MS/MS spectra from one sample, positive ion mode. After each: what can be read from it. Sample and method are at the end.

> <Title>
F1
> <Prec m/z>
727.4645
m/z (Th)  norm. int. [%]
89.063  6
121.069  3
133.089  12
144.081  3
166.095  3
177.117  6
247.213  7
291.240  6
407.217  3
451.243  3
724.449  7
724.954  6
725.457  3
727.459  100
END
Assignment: Best ion formula, uncertain: C37H68NaO12+. Another ion of the same compound would help confirm this. RT = 7.0 min

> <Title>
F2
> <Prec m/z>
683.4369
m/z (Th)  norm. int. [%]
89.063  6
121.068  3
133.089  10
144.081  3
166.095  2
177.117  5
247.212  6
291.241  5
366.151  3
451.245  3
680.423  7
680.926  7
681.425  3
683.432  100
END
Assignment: Best ion formula, uncertain: C35H64NaO11+. This scan alone may not settle the call. RT = 7.0 min

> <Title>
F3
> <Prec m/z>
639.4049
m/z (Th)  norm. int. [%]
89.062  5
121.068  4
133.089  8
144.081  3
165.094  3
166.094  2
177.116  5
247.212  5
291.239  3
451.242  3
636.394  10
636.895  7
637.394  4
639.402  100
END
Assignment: Best ion formula, uncertain: C33H60NaO10+. This scan alone may not settle the call. RT = 7.0 min

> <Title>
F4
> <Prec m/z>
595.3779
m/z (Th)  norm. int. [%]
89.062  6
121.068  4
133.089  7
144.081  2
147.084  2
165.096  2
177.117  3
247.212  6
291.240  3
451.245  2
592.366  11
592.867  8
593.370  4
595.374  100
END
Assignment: Best ion formula, uncertain: C31H56NaO9+. This scan alone may not settle the call. RT = 7.0 min

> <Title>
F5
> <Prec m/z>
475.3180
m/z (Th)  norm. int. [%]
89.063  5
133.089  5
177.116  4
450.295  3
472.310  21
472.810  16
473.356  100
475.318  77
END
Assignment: Best ion formula, uncertain: C27H43N2O5+. The call may need more than this one scan. Much of the strong signal is not assigned to this ion. RT = 7.2 min

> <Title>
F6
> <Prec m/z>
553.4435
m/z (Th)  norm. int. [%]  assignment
71.088  6
85.104  20
89.062  85
113.135  5
117.094  5
127.151  7
133.088  100
177.116  39
183.214  8
296.199  5  C20H26NO+
327.208  7  C13H31N2O7+
340.228  25  C15H34NO7+
340.726  7
371.235  5  C15H35N2O8+
END
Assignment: Best ion formula, uncertain: C28H61N2O8+. Another ion of the same compound would help confirm this. RT = 7.5 min

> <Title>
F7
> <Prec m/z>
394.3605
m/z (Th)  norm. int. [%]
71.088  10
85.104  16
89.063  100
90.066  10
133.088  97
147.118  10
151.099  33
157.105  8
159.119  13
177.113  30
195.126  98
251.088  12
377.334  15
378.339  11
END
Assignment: Losses from the precursor: NH3 to 377.334. RT = 7.6 min

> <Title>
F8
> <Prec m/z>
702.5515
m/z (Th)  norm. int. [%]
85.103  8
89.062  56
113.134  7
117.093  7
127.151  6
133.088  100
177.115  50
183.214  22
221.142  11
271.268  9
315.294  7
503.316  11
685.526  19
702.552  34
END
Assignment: Losses from the precursor: NH3 to 685.526. Low-mass fragments fit 85.103 C6H13+. RT = 7.6 min

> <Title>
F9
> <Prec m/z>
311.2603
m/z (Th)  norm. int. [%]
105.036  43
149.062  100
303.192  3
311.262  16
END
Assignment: Best ion formula, uncertain: C19H35O3+. Another ion of the same compound would help confirm this. Much of the strong signal is not assigned to this ion. RT = 7.7 min

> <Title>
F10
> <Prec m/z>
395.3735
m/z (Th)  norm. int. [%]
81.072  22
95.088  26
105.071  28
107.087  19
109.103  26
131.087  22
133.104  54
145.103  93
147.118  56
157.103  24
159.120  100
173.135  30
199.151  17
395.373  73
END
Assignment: No annotation. RT = 7.8 min

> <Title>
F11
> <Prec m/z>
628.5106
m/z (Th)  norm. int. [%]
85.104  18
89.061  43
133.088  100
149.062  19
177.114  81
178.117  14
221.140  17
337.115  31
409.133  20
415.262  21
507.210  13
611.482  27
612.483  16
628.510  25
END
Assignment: Losses from the precursor: NH3 to 611.482. Low-mass fragments fit 89.061 C4H9O2+. RT = 7.8 min

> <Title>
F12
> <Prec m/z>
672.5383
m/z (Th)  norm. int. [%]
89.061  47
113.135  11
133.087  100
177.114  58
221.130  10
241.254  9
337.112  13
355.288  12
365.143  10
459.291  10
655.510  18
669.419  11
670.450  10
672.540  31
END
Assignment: Losses from the precursor: NH3 to 655.510. Candidate ion formulas, none certain: C38H74NO8+ (score 0.59, explains 72%). Assuming C38H74NO8+: fragment formulas: 655.510 C38H71O8+, 459.291 C24H43O8+, 241.254 C16H33O+, 221.130 C17H17+. RT = 7.8 min

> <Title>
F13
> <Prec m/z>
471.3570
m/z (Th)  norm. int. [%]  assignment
133.103  8
135.122  9
367.305  8
383.338  48  C26H43N2+
384.340  10
407.342  8  C28H43N2+
425.351  34  C28H45N2O+
426.347  16
435.339  9  C29H43N2O+
453.344  100  C29H45N2O2+
454.346  38
455.350  10
469.325  9
469.368  8
END
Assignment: Best ion formula, uncertain: C29H47N2O3+. This scan alone may not settle the call. RT = 7.9 min

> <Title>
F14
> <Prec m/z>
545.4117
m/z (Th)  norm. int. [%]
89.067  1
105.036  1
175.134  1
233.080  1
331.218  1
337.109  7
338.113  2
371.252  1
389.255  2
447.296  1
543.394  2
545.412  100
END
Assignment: Best ion formula, uncertain: C32H58NaO5+. Another ion of the same compound would help confirm this. RT = 7.9 min

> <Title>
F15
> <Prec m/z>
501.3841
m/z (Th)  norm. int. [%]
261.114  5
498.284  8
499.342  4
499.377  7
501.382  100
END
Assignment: Best ion formula, uncertain: C32H51O4+. The selected precursor is its M+2 isotope peak. RT = 8.2 min

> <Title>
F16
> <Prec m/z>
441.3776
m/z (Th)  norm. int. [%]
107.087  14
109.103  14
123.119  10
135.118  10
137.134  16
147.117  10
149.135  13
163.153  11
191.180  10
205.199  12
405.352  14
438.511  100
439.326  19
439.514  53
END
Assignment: Best ion formula, uncertain: C30H49O2+. This scan alone may not settle the call. Much of the strong signal is not assigned to this ion. RT = 8.3 min

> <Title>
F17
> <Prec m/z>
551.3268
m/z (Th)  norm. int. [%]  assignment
337.104  1
338.111  2
421.183  2  C26H26FO4+
449.255  12
450.260  2
451.272  4
452.268  2
477.252  12  C29H34FN2O3+
478.259  2
493.249  2  C29H34FN2O4+
495.264  5  C29H36FN2O4+
549.312  9
549.382  4
551.328  100  C33H44FN2O4+ (precursor)
END
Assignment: Likely formula C33H43FN2O4 ([M+H]+, ion C33H44FN2O4+). This scan alone may not settle the call. RT = 8.4 min.
Chance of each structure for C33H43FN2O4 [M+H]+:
- Cc1nc2c(cc(C3CCC(C)(C)CC3)n2C)c(-c2cc(F)c3c(c2C)CCCO3)c1C(OC(C)(C)C)C(=O)O: 0.27
- other: 0.73

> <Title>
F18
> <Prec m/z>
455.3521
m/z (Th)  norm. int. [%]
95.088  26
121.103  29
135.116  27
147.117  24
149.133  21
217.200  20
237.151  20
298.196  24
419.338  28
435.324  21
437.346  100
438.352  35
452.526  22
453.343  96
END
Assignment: Best ion formula, uncertain: C30H47O3+. RT = 8.5 min

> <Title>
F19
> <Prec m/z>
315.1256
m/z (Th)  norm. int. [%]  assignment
105.035  39  C7H5O+
106.037  3
149.060  100  C9H9O2+
150.064  12
END
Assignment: Likely Diethylene glycol dibenzoate, O=C(OCCOCCOC(=O)c1ccccc1)c1ccccc1 or a close isomer (C18H18O5, [M+H]+). RT = 8.6 min.
Chance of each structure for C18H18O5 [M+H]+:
- Diethylene glycol dibenzoate, O=C(OCCOCCOC(=O)c1ccccc1)c1ccccc1: 0.45
- other: 0.55

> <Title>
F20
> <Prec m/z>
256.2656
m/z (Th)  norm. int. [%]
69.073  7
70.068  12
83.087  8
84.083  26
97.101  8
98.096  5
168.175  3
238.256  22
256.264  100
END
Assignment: Ion formula C16H34NO+; adduct and structure open. This scan alone may not settle the call. RT = 8.7 min

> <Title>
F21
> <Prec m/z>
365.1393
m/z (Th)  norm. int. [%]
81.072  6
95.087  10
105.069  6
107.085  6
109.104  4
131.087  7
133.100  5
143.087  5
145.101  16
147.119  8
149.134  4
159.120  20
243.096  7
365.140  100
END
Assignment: Low-mass fragments fit 149.134 C11H17+. RT = 8.7 min

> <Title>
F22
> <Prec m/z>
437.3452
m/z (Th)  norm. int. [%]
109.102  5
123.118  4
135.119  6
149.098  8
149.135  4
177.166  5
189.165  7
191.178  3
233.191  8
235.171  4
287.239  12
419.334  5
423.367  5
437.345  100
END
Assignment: Losses from the precursor: H2O to 419.334. Candidate ion formulas, none certain: C27H49O2S+ (score 0.72, explains 75%). Assuming C27H49O2S+: peaks explained: 419.334 C27H47OS+, 287.239 C17H35OS+, 191.178 C14H23+, 189.165 C11H25S+, 149.098 C7H17OS+, 109.102 C8H13+. RT = 8.9 min

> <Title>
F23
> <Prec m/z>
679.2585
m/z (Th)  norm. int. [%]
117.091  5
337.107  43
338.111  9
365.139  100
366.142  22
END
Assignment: Candidate ion formulas, none certain: C33H43O15+ (score 0.46, explains 90%). RT = 9.0 min

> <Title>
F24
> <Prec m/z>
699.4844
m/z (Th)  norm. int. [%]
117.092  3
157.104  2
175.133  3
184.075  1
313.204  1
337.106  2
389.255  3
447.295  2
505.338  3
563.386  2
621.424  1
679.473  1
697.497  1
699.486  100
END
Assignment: Losses from the precursor: HF to 679.473. Low-mass fragments fit 117.092 C6H13O2+. RT = 9.0 min

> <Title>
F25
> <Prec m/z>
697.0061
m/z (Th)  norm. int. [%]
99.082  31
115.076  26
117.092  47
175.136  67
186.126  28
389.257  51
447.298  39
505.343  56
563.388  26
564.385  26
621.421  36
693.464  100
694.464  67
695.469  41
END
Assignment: Low-mass fragments fit 117.092 C6H13O2+, 115.076 C6H11O2+, 99.082 C6H11O+. RT = 9.0 min

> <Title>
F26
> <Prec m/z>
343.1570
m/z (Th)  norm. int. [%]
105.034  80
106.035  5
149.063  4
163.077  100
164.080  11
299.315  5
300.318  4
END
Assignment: Ion formula C20H23O5+; adduct and structure open. This scan alone may not settle the call. Much of the strong signal is not assigned to this ion. RT = 9.1 min

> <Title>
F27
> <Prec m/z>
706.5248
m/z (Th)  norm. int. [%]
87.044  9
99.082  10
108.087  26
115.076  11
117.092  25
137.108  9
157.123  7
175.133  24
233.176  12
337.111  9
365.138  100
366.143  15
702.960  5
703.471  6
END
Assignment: Low-mass fragments fit 157.123 C9H17O2+, 137.108 C8H13N2+, 87.044 C4H7O2+. RT = 9.2 min

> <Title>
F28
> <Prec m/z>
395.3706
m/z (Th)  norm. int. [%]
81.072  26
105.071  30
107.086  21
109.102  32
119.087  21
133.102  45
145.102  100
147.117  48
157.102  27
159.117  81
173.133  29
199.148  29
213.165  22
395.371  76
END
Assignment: Low-mass fragments fit 109.102 C8H13+, 107.086 C8H11+. Candidate ion formulas, none certain: C29H47+ (score 0.21, explains 78%). RT = 9.3 min

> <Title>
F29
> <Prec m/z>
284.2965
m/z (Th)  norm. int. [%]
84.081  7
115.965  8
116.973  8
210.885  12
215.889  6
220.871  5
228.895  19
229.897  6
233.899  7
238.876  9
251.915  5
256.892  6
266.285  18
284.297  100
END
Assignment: Losses from the precursor: H2O to 266.285. Low-mass fragments fit 84.081 C5H10N+. RT = 9.3 min

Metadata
Species: Homo sapiens
Acquired on: maXis
Preparation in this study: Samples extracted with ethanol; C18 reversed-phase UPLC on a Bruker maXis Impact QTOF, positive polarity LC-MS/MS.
Clinical group: healthy late preterm infant
Method: C18 RP-UPLC maXis Impact positive mode
Material: oral cavity swab
Repository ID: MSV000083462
